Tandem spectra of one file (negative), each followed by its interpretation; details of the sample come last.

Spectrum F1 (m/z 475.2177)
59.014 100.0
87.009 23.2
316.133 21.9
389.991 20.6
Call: Tentative composition C22H35O11-. Another ion of the same compound would help confirm this. Confidence 0.89. The spectrum may be mixed. tR 16.0 min. CE 30.
Assigned peaks: 59.014 = C2H3O2-; 87.009 = C3H3O3-

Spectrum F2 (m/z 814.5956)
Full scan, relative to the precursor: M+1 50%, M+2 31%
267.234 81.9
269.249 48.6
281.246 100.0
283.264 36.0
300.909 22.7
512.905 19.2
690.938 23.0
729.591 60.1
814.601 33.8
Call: Tentative composition C45H85NO9P-. Confidence 0.55. tR 16.2 min. CE 30.
Assigned peaks: 267.234 = C17H31O2-; 269.249 = C17H33O2-; 283.264 = C18H35O2-; 729.591 = C45H79NO6-•; 814.601 = C45H85NO9P- precursor

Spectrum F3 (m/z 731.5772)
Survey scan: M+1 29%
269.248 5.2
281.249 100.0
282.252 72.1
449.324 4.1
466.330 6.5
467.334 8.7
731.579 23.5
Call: Probably PE O-36:1, C41H82NO7P, as [M-H]-. The selected precursor is its M+1 isotope peak. Confidence 0.87. tR 16.7 min. CE 30.

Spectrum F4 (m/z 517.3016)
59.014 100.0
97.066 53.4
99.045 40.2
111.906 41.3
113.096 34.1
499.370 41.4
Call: Tentative composition C26H45O10-. Confidence 0.66. The spectrum may be mixed. tR 16.9 min. CE 30.
Assigned peaks: 59.014 = C2H3O2-; 97.066 = C6H9O-; 99.045 = C5H7O2-

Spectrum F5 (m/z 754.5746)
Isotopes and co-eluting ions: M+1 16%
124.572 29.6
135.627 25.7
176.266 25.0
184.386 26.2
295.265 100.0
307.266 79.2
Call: Ion C43H81NO7P-, likely [M-H]- of C43H82NO7P; structure open. tR 17.1 min. CE 30.

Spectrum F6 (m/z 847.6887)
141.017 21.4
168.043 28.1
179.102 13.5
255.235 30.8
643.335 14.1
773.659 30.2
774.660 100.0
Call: Lipid SM 40:0;O2 (C45H93N2O6P, [M+CH3COO]-); chains and positions are not fixed. This scan alone may not settle the call. Confidence 0.91. tR 17.2 min. CE 30.
Assigned peaks: 168.043 = C4H11NO4P-

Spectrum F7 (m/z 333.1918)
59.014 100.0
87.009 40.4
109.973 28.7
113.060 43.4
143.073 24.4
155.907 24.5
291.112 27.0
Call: Tentative composition C16H29O7-. This scan alone may not settle the call. Confidence 0.83. The spectrum may be mixed. tR 17.7 min. CE 30.
Assigned peaks: 59.014 = C2H3O2-; 87.009 = C3H3O3-; 113.060 = C6H9O2-

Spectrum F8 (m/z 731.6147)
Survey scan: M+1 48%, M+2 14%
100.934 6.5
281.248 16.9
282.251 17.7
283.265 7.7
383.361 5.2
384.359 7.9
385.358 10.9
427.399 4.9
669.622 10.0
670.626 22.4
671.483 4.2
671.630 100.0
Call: Tentative formulas, best first: C41H83N2O8- (score 0.47, explains 44%). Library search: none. tR 17.9 min. CE 30.

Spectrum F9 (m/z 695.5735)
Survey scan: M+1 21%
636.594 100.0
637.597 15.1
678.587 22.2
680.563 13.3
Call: Likely inorganic or metal-containing ion. Confidence 0.65. tR 18.0 min. CE 30.

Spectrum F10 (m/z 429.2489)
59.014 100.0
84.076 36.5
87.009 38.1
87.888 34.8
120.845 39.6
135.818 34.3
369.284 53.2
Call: Tentative composition C22H37O8-. Another ion of the same compound would help confirm this. Some main peaks are unassigned, so the spectrum may be mixed. The spectrum may be mixed. tR 19.0 min. CE 30.

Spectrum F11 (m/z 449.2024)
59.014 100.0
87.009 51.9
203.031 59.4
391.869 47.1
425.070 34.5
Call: Tentative composition C20H33O11-. Confidence 0.77. The spectrum may be mixed. tR 19.6 min. CE 30.
Assigned peaks: 59.014 = C2H3O2-; 87.009 = C3H3O3-

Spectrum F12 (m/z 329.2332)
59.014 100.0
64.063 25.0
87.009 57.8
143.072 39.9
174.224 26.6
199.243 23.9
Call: Tentative composition C18H33O5-. Confidence 0.57. The spectrum may be mixed. tR 19.7 min. CE 30.
Assigned peaks: 59.014 = C2H3O2-; 87.009 = C3H3O3-; 143.072 = C7H11O3-; 199.243 = C14H31-

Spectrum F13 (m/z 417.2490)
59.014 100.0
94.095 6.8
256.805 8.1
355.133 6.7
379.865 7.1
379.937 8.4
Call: Tentative composition C21H37O8-. Confidence 0.65. The spectrum may be mixed. tR 20.4 min. CE 30.
Assigned peaks: 59.014 = C2H3O2-

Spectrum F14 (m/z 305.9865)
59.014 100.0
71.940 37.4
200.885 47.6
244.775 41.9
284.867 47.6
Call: Likely inorganic or metal-containing ion. Confidence 0.65. The spectrum may be mixed. tR 20.9 min. CE 30.

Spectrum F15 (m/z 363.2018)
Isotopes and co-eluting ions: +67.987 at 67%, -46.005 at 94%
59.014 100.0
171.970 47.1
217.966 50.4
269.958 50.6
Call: Tentative composition C17H31O8-. This scan alone may not settle the call. Some main peaks are unassigned, so the spectrum may be mixed. tR 21.0 min. CE 30.

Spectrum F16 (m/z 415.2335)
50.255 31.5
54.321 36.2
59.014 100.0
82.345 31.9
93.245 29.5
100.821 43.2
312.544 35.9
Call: Tentative composition C21H35O8-. This scan alone may not settle the call. Some main peaks are unassigned, so the spectrum may be mixed. The spectrum may be mixed. tR 21.0 min. CE 30.

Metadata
Source: Caenorhabditis elegans
Mass spectrometer: Thermo Orbitrap ID-X Tribrid
Run details: medium: NGM plates with OP50, 51 mM NaCl; time: day 1 adult; material: whole worms (day 1 adults); genotype: osm-8(dr170) mutant; method: negative mode lipidomics, C18; sample source: C.Elegans tissue
Project: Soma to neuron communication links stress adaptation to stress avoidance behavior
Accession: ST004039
